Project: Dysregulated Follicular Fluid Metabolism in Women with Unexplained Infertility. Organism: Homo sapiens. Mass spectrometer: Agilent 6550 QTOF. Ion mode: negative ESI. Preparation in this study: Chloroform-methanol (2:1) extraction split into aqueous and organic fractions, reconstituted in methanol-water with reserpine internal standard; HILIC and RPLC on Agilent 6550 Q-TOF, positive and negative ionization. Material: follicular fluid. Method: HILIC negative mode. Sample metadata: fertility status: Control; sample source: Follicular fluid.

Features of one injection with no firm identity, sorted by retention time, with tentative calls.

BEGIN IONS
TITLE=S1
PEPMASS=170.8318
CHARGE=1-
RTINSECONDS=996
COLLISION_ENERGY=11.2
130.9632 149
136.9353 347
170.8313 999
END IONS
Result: Reads as inorganic or metal-containing ion. A better scan would help confirm this.

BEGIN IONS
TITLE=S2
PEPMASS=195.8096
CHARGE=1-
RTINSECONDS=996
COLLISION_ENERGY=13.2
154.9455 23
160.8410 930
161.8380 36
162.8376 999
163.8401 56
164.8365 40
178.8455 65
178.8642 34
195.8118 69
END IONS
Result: Reads as inorganic or metal-containing ion.

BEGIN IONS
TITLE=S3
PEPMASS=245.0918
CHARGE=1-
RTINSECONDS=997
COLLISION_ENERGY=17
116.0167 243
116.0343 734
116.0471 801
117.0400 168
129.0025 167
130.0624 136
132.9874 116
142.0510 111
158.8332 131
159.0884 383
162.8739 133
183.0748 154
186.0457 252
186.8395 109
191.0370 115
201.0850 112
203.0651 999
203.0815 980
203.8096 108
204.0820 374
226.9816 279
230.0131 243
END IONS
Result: Best ion formula, uncertain: C13H13N2O3-. Some main peaks are unassigned, so the spectrum may be mixed.

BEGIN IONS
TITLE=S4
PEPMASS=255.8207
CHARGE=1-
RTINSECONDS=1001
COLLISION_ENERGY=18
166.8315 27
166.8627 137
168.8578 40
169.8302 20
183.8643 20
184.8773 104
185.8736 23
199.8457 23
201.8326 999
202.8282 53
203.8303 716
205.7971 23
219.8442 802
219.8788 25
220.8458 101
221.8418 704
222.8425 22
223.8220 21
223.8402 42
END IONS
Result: Reads as inorganic or metal-containing ion.

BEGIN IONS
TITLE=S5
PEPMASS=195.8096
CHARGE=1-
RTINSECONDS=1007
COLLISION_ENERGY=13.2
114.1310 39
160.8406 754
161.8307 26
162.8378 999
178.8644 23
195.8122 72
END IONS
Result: Reads as inorganic or metal-containing ion.

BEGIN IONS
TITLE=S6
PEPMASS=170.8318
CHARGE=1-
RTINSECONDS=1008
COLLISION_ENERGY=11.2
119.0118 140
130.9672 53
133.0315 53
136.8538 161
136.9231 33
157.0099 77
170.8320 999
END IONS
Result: Reads as inorganic or metal-containing ion. A better scan would help confirm this.

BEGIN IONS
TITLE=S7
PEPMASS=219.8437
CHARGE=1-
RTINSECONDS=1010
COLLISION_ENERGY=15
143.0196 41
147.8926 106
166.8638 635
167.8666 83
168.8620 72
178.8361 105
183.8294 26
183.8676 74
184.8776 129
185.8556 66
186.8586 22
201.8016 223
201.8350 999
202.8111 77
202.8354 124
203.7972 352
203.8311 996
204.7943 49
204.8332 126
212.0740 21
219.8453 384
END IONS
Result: Reads as inorganic or metal-containing ion.

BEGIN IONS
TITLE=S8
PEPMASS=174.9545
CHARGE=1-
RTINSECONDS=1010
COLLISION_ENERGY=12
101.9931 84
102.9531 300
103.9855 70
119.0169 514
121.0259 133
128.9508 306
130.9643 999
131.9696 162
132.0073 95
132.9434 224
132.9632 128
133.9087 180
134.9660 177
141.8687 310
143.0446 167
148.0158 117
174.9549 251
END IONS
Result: Precursor loses C2H2O to 132.9434, CO2 to 130.9643.

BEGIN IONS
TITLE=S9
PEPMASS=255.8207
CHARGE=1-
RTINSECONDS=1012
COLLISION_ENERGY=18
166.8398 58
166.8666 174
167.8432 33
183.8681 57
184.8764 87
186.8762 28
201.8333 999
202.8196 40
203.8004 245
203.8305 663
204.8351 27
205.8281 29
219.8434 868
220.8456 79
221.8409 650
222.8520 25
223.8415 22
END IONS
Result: Reads as inorganic or metal-containing ion.

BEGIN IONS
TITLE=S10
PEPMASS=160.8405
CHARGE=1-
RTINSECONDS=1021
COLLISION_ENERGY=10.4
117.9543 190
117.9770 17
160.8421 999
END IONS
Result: Reads as inorganic or metal-containing ion. A better scan would help confirm this.

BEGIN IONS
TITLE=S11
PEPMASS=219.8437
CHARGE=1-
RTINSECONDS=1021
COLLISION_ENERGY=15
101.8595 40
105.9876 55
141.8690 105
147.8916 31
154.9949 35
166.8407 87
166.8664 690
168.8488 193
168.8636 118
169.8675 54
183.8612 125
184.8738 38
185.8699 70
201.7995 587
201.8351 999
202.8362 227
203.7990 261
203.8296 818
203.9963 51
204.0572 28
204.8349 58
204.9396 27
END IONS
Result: Reads as inorganic or metal-containing ion.

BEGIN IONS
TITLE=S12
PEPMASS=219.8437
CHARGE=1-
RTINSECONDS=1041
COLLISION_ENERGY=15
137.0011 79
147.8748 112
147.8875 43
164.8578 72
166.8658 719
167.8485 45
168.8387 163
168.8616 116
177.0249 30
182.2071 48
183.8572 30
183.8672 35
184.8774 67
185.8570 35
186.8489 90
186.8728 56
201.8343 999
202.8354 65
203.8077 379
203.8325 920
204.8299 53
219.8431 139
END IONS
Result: Reads as inorganic or metal-containing ion.

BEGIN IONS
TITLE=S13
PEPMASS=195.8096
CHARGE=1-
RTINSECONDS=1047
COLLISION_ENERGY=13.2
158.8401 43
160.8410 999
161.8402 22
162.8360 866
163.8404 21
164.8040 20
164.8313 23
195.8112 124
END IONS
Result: Reads as inorganic or metal-containing ion.

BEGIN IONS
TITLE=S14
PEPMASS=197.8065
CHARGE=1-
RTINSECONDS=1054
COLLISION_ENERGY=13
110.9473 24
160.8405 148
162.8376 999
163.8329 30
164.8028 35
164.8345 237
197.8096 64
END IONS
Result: Reads as inorganic or metal-containing ion.

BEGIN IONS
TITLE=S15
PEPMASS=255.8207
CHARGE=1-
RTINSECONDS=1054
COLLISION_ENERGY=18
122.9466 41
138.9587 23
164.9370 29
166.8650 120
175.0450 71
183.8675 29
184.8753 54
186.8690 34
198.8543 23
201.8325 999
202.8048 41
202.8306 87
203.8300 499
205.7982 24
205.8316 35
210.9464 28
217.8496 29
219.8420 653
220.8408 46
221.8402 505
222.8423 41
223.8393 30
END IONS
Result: Reads as inorganic or metal-containing ion.
